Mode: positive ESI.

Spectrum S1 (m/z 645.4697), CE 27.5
strong (>30%): 645.470 [C37H66NaO7+ precursor]
medium (5-30%): 333.204 [C18H30NaO4+] 389.230 [C21H34NaO5+]
weak (<5%): 559.400 57.071 [C4H9+] 81.071 [C6H9+] 71.086 [C5H11+] 95.086 [C7H11+] 85.102 [C6H13+] 67.055 [C5H7+] 313.277 253.208
ID: Ion C37H66NaO7+, likely [M+Na]+ of C37H66O7; structure open.

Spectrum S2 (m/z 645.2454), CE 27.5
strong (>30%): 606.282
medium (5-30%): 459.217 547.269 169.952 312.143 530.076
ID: Losses from the precursor: H3PO4 to 547.269. Tentative formulas, best first: C35H42KO9+, score 0.12. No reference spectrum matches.

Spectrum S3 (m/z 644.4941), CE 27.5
strong (>30%): 89.060 [C4H9O2+] 133.086 [C6H13O3+]
medium (5-30%): 177.112 [C8H17O4+] 57.071 [C4H9+] 71.086 [C5H11+] 459.280 [C20H43O11+] 85.102 [C6H13+] 87.045 [C4H7O2+] 546.386 81.071 [C6H9+] 67.055 [C5H7+]
weak (<5%): 69.071 [C5H9+] 221.138 [C10H21O5+] 79.055 [C6H7+] 93.070 [C7H9+] 107.071 [C4H11O3+] 73.066 130.086 117.091
ID: Tentatively CCCCCCCCCCCCOCCOCCOCCOCCOCCOCCOCCOCCOCCOCCO or a related isomer (C32H66O11, [M+NH4]+). Class: Organooxygen compounds.
Structure candidates for C32H66O11 [M+NH4]+, most likely first: CCCCCCCCCCCCOCCOCCOCCOCCOCCOCCOCCOCCOCCOCCO: 52%; not listed: 48%

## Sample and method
Organism listed for the study: Indigofera bungeana
MS platform: Q Exactive
Data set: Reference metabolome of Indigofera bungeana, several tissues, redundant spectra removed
